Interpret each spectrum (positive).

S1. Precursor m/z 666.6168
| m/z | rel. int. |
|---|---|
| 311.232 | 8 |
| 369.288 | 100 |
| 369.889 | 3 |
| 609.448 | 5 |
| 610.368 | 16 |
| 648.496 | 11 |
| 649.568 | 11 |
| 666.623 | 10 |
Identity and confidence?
Ion formula probably C45H80NO2+. A better scan would help confirm this. Much of the strong signal is not assigned to this ion. RT = 4323 s

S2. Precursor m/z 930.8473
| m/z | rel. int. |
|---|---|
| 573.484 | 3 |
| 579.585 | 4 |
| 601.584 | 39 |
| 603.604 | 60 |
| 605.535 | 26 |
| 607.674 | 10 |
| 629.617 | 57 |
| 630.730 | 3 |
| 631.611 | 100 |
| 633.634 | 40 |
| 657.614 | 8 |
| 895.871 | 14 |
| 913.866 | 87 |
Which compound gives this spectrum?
Ion formula probably C59H112NO6+. RT = 4324 s

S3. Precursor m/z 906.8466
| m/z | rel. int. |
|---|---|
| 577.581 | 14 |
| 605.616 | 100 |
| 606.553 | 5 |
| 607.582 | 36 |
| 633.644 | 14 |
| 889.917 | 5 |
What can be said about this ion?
Ion formula probably C57H112NO6+. RT = 4355 s

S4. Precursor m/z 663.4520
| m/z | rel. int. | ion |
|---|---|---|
| 439.204 | 14 | C26H32O4P+ |
| 495.266 | 100 | C30H40O4P+ |
| 551.329 | 62 | C34H48O4P+ |
| 607.392 | 15 | C38H56O4P+ (loss of C4H8) |
What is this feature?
Likely Tris(2,4-di-tert-butylphenyl)phosphate, CC(C)(C)c1ccc(OP(=O)(Oc2ccc(C(C)(C)C)cc2C(C)(C)C)Oc2ccc(C(C)(C)C)cc2C(C)(C)C)c(C(C)(C)C)c1 (C42H63O4P, [M+H]+). Likely class: Organic phosphoric acids and derivatives. (p = 0.80). RT = 4356 s.
Structure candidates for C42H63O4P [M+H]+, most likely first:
  Tris(2,4-di-tert-butylphenyl)phosphate, CC(C)(C)c1ccc(OP(=O)(Oc2ccc(C(C)(C)C)cc2C(C)(C)C)Oc2ccc(C(C)(C)C)cc2C(C)(C)C)c(C(C)(C)C)c1 (80%)
  tris(3,5-ditert-butylphenyl) phosphate, CC(C)(C)c1cc(OP(=O)(Oc2cc(C(C)(C)C)cc(C(C)(C)C)c2)Oc2cc(C(C)(C)C)cc(C(C)(C)C)c2)cc(C(C)(C)C)c1 (4%)
  not listed (16%)

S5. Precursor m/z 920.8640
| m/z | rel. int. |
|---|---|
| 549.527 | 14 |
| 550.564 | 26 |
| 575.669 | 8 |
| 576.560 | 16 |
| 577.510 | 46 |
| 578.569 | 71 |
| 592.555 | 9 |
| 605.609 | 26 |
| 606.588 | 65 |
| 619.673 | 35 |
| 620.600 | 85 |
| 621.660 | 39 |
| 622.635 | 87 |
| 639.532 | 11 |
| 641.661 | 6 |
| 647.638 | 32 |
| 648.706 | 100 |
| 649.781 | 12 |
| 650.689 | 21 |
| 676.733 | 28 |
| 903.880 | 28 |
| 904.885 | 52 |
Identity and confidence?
Ion formula C58H114NO6+; adduct and structure open. RT = 4373 s

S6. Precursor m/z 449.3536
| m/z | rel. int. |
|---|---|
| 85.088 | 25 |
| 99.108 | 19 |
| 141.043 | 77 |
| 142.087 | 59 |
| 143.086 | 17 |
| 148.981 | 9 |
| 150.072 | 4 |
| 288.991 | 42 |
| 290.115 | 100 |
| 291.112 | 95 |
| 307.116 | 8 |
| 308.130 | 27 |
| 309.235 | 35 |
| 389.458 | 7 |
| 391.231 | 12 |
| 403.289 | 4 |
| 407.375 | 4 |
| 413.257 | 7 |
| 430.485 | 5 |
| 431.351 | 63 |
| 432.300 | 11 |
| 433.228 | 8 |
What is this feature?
Low-mass fragments fit 143.086 C11H11+, 142.087 C7H12NO2+. RT = 4378 s

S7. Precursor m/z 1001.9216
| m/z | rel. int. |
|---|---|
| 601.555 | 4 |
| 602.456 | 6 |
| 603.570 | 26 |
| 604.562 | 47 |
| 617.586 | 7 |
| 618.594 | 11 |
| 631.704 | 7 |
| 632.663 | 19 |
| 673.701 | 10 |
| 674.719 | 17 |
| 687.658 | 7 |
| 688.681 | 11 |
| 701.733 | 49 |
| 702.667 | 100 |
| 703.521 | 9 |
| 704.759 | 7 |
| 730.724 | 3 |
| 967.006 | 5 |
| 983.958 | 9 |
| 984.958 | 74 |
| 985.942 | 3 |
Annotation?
Ion formula probably C63H121N2O6+. Another ion of the same compound would help confirm this. RT = 4385 s

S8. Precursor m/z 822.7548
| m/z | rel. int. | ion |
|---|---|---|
| 523.527 | 31 |  |
| 549.547 | 100 |  |
| 550.529 | 5 |  |
| 551.542 | 26 | C36H71O3+ |
| 577.586 | 45 |  |
| 805.776 | 9 |  |
What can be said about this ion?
Ion formula C51H100NO6+; adduct and structure open. Likely class: Glycerolipids. A better scan would help confirm this. (p = 0.98). RT = 4389 s

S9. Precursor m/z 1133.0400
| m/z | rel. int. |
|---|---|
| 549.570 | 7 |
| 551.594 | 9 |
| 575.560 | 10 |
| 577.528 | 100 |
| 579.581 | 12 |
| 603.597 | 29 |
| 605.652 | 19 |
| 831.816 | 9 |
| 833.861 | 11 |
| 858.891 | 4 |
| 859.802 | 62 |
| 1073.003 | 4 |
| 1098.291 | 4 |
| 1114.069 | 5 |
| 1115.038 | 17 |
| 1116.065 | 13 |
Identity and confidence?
Ion formula probably C71H138NO8+. RT = 4394 s

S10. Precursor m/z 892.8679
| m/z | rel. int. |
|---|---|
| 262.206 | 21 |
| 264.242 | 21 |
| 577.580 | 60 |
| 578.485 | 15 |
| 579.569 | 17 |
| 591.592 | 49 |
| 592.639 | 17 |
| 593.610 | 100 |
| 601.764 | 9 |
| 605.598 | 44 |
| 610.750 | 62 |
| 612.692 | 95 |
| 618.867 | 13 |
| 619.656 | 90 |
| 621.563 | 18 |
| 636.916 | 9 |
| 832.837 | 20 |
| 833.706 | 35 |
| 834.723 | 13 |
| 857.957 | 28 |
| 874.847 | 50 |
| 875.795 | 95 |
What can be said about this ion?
Ion formula probably C57H114NO5+. RT = 4411 s

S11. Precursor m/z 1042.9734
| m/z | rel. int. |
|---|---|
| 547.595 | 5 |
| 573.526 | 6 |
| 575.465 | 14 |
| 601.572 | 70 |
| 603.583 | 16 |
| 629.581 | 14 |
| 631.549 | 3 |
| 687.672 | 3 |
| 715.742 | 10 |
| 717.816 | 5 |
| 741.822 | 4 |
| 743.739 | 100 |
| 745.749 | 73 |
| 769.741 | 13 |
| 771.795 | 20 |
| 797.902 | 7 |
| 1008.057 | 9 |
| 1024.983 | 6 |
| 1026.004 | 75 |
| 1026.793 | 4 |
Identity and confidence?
Ion formula probably C67H128NO6+. RT = 4449 s

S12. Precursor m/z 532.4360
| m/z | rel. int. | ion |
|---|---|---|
| 142.143 | 10 |  |
| 187.179 | 3 |  |
| 211.186 | 3 |  |
| 297.208 | 3 |  |
| 307.312 | 5 |  |
| 347.375 | 3 |  |
| 402.401 | 6 |  |
| 416.490 | 3 |  |
| 433.384 | 49 | C32H49+ (loss of CH9NO4) |
| 434.401 | 3 |  |
| 451.331 | 6 |  |
| 469.371 | 9 |  |
| 472.449 | 12 |  |
| 473.506 | 4 |  |
| 474.463 | 16 |  |
| 487.440 | 13 | C32H57NO2+• |
| 496.411 | 5 |  |
| 497.370 | 11 |  |
| 514.420 | 81 |  |
| 515.411 | 100 | C33H55O4+ (loss of NH3) |
| 516.366 | 6 |  |
| 523.980 | 4 |  |
Identity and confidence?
Ion formula probably C33H58NO4+. (p = 0.84). RT = 4453 s

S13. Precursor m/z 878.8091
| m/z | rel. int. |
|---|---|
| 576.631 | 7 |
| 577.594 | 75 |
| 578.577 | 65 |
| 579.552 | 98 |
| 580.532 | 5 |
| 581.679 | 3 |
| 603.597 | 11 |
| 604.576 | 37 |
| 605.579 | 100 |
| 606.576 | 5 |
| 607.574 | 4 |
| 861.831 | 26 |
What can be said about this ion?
Ion formula probably C55H106NO6+. The selected precursor is its M+2 isotope peak. RT = 4456 s

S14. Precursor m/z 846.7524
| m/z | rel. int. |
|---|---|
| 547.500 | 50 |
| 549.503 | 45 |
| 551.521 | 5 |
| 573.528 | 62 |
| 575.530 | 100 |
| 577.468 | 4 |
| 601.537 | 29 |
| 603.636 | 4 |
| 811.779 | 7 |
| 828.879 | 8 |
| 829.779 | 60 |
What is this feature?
Ion formula probably C53H100NO6+. RT = 4459 s

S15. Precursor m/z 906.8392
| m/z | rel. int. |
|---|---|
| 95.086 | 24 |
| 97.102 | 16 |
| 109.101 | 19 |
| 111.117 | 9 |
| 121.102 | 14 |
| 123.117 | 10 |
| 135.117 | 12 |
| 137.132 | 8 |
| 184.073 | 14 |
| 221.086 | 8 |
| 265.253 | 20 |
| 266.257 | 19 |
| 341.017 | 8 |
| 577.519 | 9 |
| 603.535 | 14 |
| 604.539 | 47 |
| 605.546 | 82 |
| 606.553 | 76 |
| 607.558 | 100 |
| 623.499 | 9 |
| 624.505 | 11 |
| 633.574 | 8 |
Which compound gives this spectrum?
Ion formula probably C57H110NO6+. The selected precursor is its M+2 isotope peak. RT = 4463 s

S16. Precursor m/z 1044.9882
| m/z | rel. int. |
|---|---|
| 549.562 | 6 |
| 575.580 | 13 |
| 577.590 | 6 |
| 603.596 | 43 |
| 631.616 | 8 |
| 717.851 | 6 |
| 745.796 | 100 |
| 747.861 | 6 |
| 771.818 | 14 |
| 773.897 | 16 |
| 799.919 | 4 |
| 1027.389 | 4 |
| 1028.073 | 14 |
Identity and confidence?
Ion formula C67H130NO6+; adduct and structure open. A better scan would help confirm this. RT = 4478 s

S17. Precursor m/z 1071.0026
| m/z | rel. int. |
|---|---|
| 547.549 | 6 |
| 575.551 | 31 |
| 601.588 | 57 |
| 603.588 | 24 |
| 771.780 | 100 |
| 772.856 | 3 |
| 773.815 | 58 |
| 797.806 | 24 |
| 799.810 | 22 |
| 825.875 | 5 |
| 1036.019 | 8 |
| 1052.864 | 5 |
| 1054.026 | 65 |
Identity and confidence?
Ion formula probably C69H132NO6+. RT = 4479 s

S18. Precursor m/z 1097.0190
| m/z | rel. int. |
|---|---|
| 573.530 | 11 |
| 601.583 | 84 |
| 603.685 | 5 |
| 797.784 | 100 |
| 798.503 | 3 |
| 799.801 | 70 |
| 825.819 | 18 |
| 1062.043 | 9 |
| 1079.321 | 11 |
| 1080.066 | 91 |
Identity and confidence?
Ion formula probably C71H134NO6+. RT = 4481 s

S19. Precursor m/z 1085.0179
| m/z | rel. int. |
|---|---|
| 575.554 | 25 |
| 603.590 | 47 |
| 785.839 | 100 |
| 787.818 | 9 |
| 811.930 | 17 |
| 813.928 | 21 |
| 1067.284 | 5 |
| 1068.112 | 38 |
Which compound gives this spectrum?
Ion formula C70H134NO6+; adduct and structure open. A better scan would help confirm this. RT = 4491 s

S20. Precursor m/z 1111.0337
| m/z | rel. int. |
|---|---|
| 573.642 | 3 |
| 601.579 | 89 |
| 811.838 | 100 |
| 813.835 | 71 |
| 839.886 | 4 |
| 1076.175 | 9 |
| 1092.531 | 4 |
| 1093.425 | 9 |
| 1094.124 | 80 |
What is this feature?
Ion formula probably C72H136NO6+. A better scan would help confirm this. RT = 4499 s

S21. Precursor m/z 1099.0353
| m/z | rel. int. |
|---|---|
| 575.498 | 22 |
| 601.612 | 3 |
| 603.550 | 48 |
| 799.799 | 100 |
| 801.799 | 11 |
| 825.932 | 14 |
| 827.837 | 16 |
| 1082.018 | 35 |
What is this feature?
Ion formula probably C71H136NO6+. A better scan would help confirm this. RT = 4510 s

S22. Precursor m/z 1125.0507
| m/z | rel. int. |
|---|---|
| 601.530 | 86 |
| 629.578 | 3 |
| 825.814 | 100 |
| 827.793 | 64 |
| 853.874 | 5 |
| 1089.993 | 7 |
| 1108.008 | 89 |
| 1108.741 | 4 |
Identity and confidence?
Ion formula probably C73H138NO6+. RT = 4517 s

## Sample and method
Organism or sample type: Mus musculus
Instrument: LTQ Orbitrap Velos Pro
Study design: Lipidomics of mouse lung after infection with wild-type or mutant H7N9 influenza virus, compared with mock inoculation. Lungs were collected at 1, 2, 4 and 7 days after infection with about 5 biological replicates per group.
Method: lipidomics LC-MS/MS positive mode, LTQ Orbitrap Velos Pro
Time: 1 days
Material: lung
Data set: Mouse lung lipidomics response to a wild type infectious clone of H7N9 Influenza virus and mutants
